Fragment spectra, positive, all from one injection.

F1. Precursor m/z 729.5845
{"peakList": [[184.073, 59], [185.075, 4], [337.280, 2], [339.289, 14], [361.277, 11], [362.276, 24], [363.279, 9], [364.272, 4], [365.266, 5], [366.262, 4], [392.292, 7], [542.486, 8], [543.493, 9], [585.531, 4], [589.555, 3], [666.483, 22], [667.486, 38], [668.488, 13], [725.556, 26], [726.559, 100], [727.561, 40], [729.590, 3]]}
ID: Best ion formula, uncertain: C41H82N2O6P+. Much of the strong signal is not assigned to this ion. Elutes at 9.3 min.

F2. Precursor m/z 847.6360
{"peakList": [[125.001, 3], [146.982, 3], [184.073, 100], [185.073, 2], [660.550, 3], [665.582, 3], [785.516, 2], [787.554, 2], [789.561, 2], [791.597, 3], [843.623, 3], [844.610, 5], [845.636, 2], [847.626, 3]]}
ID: A weak lead: PC O-42:7, C50H88NO7P, [M+H]+. The selected precursor is its M+1 isotope peak. Elutes at 9.6 min.

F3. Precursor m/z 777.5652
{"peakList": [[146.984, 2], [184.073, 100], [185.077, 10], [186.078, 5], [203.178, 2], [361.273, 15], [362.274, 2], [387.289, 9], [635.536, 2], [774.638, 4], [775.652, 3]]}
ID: A weak lead: PE O-40:7, C45H78NO7P, [M+H]+. The selected precursor is its M+1 isotope peak. Elutes at 9.9 min.

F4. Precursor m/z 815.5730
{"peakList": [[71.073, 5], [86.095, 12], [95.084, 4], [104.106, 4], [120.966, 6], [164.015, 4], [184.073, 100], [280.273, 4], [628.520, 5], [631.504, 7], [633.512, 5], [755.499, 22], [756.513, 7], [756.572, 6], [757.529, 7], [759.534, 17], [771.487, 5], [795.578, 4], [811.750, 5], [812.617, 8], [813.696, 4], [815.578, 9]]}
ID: Best ion formula, uncertain: C48H81NO7P+. The selected precursor is its M+1 isotope peak. Elutes at 11.6 min.

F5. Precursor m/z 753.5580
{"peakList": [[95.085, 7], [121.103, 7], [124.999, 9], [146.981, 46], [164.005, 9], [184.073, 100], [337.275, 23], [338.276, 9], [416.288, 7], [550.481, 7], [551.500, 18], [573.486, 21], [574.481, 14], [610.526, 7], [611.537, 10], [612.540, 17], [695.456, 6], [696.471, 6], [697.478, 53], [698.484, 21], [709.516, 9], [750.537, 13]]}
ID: Best ion formula, uncertain: C43H79NO7P+. The selected precursor is its M+1 isotope peak. Elutes at 11.9 min.

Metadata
Species: Homo sapiens
Acquired on: maXis
Clinical group: cystic fibrosis
Method: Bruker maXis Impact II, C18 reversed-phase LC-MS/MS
Extract: ethyl acetate and methanol
Material: sputum
Project: Longitudinal CF Sputum Samples
